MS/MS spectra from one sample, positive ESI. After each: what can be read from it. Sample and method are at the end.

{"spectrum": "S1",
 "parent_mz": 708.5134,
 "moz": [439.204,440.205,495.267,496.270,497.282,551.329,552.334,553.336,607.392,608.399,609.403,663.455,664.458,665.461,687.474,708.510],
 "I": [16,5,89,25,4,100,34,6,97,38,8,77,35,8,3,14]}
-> Precursor loses C2H7N to 663.455. Ranked ion formulas (unconfirmed): C51H66NO+, score 0.32. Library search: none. Eluted at 656 s.

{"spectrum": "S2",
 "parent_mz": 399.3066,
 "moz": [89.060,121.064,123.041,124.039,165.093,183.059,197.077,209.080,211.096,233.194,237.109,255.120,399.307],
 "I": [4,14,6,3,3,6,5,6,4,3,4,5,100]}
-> Small ions: 124.039 C6H6NO2+, 89.060 C4H9O2+. Possible markers: 89.060 (polyethylene glycol unit). Formula: undetermined. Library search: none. Eluted at 664 s.

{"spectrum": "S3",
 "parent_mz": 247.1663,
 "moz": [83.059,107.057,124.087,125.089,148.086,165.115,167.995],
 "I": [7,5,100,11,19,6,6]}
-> Best ion formula, uncertain: C12H19N6+. Eluted at 724 s.
Peaks:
- 83.059: C4H7N2+ (C8H12N4 lost)
- 124.087: C6H10N3+ (C6H9N3 lost)
- 148.086: C8H10N3+ (C4H9N3 lost)

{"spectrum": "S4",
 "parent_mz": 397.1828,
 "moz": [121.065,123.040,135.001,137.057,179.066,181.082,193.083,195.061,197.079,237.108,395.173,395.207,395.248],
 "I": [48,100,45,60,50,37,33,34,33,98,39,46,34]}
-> Likely formula C18H30O8 ([M+Na]+, ion C18H30NaO8+). A better scan would help confirm this. Eluted at 725 s.
Peaks:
- 121.065: C8H9O+
- 137.057: C6H10NaO2+
- 179.066: C8H12NaO3+
- 181.082: C8H14NaO3+
- 193.083: C9H14NaO3+
- 195.061: C8H12NaO4+
- 197.079: C10H13O4+
- 237.108: C11H18NaO4+ (C7H12O4 lost)

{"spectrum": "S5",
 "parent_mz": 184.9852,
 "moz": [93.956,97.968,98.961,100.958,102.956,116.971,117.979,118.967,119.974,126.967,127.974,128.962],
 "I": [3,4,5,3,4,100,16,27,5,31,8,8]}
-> Likely inorganic or metal-containing ion. Eluted at 732 s.

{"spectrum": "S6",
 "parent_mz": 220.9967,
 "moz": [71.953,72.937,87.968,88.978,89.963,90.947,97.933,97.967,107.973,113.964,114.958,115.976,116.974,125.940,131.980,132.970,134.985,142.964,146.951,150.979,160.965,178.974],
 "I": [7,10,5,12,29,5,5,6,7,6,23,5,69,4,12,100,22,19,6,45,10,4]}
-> Likely inorganic or metal-containing ion. Eluted at 742 s.

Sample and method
Source: Homo sapiens
Instrument: maXis
Sample metadata: material: urine; treatment: storage in fridge for 24 hours
Data set: Urine Storage Study 5.16.22
Tags: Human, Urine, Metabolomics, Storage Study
